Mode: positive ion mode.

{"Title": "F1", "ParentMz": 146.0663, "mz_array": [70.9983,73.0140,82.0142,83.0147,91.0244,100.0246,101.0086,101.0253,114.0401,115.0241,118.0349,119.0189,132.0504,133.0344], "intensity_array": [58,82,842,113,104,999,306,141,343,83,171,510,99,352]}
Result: Neutral losses: C2H4 to 118.0349, CH4O to 114.0401, C2H7N to 101.0086, C2H6O to 100.0246. RT = 0.5 min

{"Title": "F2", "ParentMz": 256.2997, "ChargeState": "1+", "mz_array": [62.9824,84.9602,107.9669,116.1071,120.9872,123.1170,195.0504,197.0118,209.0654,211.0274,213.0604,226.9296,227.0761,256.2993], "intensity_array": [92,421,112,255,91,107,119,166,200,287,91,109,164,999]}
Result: Best ion formula, uncertain: C17H38N+. Much of the strong signal is not assigned to this ion. RT = 0.7 min

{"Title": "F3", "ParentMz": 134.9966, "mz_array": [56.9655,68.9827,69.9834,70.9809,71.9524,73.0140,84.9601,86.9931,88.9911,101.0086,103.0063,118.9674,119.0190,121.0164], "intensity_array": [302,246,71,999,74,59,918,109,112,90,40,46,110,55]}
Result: Reads as inorganic or metal-containing ion. RT = 0.7 min

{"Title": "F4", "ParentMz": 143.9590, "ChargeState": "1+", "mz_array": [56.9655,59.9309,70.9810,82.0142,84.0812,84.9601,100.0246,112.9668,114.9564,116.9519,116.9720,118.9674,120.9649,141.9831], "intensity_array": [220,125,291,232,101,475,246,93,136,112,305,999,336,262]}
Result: Reads as inorganic or metal-containing ion. RT = 0.8 min

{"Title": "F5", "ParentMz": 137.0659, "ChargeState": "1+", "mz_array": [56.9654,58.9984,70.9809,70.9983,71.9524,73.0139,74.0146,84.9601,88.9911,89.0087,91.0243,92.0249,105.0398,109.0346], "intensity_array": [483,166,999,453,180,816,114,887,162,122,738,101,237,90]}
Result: Likely magnesium adduct ion: MgC3H13O4+. RT = 0.8 min

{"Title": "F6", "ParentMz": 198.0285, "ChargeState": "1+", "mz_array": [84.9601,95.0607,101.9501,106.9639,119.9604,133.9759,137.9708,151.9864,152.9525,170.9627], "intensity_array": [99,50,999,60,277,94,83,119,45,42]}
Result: Reads as inorganic or metal-containing ion. RT = 0.8 min

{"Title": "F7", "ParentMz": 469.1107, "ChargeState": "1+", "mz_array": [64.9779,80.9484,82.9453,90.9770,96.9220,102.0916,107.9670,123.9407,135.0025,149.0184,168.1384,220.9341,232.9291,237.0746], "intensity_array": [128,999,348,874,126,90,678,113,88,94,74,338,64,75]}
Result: Low-mass fragments fit 168.1384 C10H18NO+, 102.0916 C5H12NO+. RT = 0.7 min

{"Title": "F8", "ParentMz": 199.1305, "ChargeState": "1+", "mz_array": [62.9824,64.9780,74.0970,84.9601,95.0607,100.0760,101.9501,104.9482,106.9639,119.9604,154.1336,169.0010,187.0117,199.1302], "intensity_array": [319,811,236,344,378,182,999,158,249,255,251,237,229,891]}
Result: Low-mass fragments fit 154.1336 C8H16N3+. RT = 0.6 min

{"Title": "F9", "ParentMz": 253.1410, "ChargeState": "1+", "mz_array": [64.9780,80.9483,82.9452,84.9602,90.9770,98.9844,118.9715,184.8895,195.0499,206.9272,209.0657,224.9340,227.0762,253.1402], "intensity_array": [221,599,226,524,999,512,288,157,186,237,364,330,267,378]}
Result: Best ion formula, uncertain: C12H22NaO4+. This spectrum alone may not be enough to confirm it. Much of the strong signal is not assigned to this ion. RT = 0.5 min

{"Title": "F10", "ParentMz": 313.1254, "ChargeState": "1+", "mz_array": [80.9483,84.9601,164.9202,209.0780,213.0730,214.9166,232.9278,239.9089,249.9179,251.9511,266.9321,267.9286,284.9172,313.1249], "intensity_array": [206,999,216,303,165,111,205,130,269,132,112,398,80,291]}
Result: The ion is C13H22NaO7+. This scan alone may not settle the call. Much of the strong signal is not assigned to this ion. RT = 0.8 min

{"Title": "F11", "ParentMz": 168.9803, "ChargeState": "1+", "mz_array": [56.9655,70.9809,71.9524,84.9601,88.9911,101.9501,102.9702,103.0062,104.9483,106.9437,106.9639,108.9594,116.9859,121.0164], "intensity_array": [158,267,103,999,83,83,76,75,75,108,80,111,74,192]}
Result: Reads as inorganic or metal-containing ion. RT = 0.7 min

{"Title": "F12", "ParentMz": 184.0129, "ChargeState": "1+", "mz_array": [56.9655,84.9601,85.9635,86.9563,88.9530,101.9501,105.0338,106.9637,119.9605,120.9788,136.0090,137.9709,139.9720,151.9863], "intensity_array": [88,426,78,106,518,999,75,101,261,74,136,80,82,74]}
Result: Reads as inorganic or metal-containing ion. RT = 0.8 min

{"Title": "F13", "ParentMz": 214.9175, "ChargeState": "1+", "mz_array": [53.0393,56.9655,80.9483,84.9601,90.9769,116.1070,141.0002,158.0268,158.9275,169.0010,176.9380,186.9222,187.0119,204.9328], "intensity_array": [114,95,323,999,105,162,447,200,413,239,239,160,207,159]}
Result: Neutral losses: CO to 186.9222. RT = 0.8 min

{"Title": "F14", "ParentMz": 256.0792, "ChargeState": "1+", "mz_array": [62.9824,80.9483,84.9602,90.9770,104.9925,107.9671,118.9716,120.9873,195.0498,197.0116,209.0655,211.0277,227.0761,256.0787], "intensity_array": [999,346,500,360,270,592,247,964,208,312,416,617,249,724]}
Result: Unassigned. RT = 0.5 min

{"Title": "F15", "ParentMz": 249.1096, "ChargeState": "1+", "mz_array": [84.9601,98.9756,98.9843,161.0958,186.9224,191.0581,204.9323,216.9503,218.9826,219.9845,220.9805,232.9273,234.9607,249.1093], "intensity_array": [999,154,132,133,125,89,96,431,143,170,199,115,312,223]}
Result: Unassigned. RT = 0.7 min

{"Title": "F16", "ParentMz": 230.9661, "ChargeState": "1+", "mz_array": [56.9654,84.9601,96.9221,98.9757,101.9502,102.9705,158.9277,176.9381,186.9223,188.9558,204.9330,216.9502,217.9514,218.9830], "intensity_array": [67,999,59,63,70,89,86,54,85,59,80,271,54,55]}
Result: Reads as inorganic or metal-containing ion. RT = 0.8 min

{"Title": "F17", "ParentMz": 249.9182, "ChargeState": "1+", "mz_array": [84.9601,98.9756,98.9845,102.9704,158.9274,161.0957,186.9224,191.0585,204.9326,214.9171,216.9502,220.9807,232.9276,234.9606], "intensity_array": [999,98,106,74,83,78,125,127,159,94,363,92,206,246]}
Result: Reads as inorganic or metal-containing ion. RT = 0.8 min

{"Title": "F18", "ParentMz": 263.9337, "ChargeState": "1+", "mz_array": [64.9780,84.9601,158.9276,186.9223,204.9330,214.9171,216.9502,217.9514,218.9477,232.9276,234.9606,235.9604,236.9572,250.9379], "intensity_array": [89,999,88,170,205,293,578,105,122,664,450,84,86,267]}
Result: Likely calcium adduct ion: CaCH6NO10S+. RT = 0.8 min

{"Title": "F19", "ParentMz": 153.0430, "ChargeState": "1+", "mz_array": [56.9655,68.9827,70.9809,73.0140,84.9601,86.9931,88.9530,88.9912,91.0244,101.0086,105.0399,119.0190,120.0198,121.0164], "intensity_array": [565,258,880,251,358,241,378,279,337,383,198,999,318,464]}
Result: Neutral losses: CH4O to 121.0164, CH4S to 105.0399. RT = 0.6 min

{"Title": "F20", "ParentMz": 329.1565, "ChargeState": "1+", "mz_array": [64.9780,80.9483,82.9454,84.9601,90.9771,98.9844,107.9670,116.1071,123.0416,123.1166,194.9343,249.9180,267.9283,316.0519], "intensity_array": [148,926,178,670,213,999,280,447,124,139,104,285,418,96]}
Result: Low-mass fragments fit 123.1166 C9H15+, 116.1071 C6H14NO+. RT = 0.7 min

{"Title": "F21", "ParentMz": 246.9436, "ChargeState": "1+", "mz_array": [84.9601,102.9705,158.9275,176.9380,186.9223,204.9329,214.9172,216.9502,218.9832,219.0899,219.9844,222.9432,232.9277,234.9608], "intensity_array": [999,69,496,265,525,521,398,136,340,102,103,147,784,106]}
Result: Reads as inorganic or metal-containing ion. RT = 0.8 min

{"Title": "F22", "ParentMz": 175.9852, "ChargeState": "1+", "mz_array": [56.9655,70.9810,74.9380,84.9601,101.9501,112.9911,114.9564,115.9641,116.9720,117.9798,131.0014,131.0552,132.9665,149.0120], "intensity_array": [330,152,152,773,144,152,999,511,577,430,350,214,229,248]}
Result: Reads as inorganic or metal-containing ion. RT = 0.8 min

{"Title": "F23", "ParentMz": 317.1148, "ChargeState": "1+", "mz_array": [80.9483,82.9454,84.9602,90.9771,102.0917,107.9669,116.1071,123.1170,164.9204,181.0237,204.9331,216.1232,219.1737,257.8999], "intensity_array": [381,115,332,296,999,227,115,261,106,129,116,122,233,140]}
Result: Low-mass fragments fit 123.1170 C9H15+, 116.1071 C6H14NO+, 102.0917 C5H12NO+. RT = 0.7 min

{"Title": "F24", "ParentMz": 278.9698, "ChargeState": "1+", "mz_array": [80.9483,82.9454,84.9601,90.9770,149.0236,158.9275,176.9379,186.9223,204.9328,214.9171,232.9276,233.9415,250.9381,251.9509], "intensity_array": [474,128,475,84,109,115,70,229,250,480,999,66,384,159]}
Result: Reads as inorganic or metal-containing ion. RT = 0.8 min

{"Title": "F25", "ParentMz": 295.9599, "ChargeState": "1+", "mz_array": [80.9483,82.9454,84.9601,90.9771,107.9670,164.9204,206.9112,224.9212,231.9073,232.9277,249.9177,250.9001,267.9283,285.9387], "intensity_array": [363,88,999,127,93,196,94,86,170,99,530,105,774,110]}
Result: Reads as inorganic or metal-containing ion. RT = 0.8 min

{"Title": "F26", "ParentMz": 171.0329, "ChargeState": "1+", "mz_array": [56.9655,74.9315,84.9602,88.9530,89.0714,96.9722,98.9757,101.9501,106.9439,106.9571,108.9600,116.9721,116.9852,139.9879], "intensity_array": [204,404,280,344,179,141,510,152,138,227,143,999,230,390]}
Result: Reads as inorganic or metal-containing ion. RT = 0.7 min

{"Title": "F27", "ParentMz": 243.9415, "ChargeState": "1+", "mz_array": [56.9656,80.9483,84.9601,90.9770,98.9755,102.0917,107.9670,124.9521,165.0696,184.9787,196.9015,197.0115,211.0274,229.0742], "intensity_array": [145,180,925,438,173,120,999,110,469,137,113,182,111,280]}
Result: Reads as inorganic or metal-containing ion. This scan alone may not settle the call. RT = 0.8 min

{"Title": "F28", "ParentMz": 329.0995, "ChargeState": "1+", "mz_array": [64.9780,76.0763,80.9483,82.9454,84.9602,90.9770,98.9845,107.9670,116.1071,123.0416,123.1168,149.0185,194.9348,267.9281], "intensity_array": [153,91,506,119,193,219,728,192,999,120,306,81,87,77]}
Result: Low-mass fragments fit 123.1168 C9H15+, 116.1071 C6H14NO+. RT = 0.6 min

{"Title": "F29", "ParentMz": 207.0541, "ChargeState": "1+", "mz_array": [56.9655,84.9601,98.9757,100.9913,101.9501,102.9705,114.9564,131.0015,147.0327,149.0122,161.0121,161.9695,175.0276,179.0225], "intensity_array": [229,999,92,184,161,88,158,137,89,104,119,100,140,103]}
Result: Likely calcium adduct ion: CaC6H15O5+. RT = 0.8 min

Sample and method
Source: Nelumbo nucifera
Instrument: Q Exactive
Study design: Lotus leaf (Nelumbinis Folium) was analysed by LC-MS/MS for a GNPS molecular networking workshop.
This injection: method: Q Exactive; material: leaf
Data set: Workshop molecular network
